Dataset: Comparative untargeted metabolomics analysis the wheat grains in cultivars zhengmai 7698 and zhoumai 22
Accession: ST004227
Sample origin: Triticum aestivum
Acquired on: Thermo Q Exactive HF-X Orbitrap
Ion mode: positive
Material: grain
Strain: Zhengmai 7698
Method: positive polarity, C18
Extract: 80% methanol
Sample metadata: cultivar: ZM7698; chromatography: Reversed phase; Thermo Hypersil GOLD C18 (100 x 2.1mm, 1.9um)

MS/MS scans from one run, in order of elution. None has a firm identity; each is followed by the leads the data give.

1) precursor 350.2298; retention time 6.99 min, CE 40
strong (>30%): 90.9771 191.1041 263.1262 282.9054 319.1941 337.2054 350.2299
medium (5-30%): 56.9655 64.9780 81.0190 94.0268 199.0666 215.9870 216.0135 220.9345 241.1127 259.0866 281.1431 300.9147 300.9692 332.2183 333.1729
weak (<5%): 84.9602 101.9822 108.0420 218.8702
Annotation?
Ion formula probably C18H33NNaO4+. This ion alone may not settle the call. The spectrum may be mixed.

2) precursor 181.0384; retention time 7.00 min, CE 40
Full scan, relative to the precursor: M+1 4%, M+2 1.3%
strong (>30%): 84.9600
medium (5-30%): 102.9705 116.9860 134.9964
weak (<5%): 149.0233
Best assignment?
Likely inorganic or metal-containing ion. (p = 0.80)

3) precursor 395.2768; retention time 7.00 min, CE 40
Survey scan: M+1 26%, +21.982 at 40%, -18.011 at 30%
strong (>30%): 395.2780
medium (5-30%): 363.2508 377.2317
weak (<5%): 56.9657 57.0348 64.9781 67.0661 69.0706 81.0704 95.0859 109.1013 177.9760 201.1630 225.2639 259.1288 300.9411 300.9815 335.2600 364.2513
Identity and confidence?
Ion formula probably C21H40NaO5+. (p = 0.51).
Peak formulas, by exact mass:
  m/z 69.0706 C5H9+
  m/z 81.0704 C6H9+
  m/z 95.0859 C7H11+
  m/z 109.1013 C8H13+
  m/z 335.2600 C21H35O3+
  m/z 363.2508 C20H36NaO4+
  m/z 395.2780 C21H40NaO5+ (precursor)

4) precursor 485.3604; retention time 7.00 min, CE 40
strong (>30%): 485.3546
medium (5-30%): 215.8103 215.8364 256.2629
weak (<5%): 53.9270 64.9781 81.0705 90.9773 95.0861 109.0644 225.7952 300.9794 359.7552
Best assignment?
By mass alone: 95.0861 C7H11+, 81.0705 C6H9+. No confident formula. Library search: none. The spectrum may be mixed.

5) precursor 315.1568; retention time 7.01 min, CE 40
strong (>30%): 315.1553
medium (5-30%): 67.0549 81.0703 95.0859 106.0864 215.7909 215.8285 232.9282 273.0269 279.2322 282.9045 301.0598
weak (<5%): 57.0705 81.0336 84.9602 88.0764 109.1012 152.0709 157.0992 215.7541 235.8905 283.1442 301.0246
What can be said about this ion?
By mass alone: 152.0709 C8H10NO2+, 109.1012 C8H13+, 106.0864 C4H12NO2+, 95.0859 C7H11+, 88.0764 C4H10NO+, 81.0703 C6H9+, 81.0336 C5H5O+, 67.0549 C5H7+, 57.0705 C4H9+. No confident formula. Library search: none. The spectrum may be mixed.

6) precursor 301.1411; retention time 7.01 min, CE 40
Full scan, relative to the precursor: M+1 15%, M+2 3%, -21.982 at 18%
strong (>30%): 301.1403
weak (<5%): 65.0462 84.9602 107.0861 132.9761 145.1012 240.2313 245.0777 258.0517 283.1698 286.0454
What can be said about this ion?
Ion formula probably C16H22NaO4+.

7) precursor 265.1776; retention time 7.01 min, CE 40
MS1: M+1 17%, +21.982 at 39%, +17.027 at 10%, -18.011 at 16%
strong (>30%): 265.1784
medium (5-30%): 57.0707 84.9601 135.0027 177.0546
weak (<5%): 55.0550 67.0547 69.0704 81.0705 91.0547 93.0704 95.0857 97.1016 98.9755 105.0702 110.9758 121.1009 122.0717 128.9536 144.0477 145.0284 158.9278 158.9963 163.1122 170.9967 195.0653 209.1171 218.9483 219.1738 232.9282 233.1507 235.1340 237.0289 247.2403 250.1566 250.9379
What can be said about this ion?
Ion formula probably C14H26NaO3+. This scan alone may not settle the call.

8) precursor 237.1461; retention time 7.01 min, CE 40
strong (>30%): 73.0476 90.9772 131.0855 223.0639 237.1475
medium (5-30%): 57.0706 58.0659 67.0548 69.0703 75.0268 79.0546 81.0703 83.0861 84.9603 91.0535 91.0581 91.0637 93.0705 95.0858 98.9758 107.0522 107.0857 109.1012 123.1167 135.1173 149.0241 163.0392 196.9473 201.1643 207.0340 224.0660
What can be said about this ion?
Ion formula probably C12H22NaO3+. The spectrum may be mixed.

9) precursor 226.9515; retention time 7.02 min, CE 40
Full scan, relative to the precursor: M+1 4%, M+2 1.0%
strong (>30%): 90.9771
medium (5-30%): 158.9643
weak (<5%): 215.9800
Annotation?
Likely inorganic or metal-containing ion. (p = 0.65)

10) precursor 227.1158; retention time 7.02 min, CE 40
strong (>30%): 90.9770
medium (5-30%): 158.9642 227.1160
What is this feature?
Composition C12H16N2NaO+; not identified further. This ion alone may not settle the call. Much of the strong signal is not assigned to this ion. The spectrum may be mixed.

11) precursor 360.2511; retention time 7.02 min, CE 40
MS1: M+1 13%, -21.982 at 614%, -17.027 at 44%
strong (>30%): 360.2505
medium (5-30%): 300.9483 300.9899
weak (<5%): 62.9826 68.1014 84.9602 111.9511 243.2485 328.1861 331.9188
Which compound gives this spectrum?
Ion formula probably C20H35NNaO3+. This ion alone may not settle the call.

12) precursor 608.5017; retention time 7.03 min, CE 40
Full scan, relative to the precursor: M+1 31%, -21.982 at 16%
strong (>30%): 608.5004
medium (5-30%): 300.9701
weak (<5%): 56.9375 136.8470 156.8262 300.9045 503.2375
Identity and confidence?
Likely inorganic or metal-containing ion. (p = 0.65)

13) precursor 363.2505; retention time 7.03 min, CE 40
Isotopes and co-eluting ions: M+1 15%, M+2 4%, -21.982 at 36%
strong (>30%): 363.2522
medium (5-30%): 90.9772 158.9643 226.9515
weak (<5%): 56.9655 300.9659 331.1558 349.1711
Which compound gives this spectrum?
Composition C20H36NaO4+; not identified further. This ion alone may not settle the call.

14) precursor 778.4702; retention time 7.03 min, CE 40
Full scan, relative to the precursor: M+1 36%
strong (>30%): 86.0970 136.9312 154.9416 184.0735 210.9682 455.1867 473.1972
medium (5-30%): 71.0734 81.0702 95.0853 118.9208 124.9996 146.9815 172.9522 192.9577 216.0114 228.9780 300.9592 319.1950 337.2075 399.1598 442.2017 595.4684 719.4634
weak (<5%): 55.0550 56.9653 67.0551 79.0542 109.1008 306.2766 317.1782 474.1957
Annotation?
By mass alone: 95.0853 C7H11+, 86.0970 C5H12N+, 81.0702 C6H9+. No confident formula. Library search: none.

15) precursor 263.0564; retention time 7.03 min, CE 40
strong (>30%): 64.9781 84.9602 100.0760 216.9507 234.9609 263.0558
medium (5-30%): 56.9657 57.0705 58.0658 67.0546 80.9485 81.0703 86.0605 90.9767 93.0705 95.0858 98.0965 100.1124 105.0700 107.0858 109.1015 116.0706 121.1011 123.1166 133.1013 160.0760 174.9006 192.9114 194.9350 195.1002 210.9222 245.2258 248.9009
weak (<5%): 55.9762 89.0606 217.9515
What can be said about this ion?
By mass alone: 123.1166 C9H15+, 121.1011 C9H13+, 107.0858 C8H11+, 105.0700 C8H9+, 100.0760 C5H10NO+, 93.0705 C7H9+, 86.0605 C4H8NO+, 67.0546 C5H7+, 58.0658 C3H8N+, 57.0705 C4H9+. No confident formula. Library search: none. The spectrum may be mixed.
